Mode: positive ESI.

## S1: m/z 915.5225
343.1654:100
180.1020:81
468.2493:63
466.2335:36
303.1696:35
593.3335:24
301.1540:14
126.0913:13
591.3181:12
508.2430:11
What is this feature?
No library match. No confident formula. Observed at 3.7 min.

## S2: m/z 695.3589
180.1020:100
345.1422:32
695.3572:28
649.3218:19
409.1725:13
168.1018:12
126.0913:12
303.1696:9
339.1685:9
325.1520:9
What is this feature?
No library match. Candidate ion formulas, none certain: C31H55N2O15+ (96% of fragment height). Observed at 3.9 min.

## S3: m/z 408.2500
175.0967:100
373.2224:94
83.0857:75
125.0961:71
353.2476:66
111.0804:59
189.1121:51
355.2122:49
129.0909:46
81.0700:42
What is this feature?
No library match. No confident formula. Low-mass fragments fit 83.0857 C6H11+, 81.0700 C6H9+. Observed at 3.9 min.

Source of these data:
Source: Homo sapiens
Acquired on: Q Exactive
Extract: ethanol-water (9:1)
Method: C18 positive ESI, Q Exactive
Material: feces
Clinical group: healthy
Dataset: Amerindians UrbanizationGradient
Accession: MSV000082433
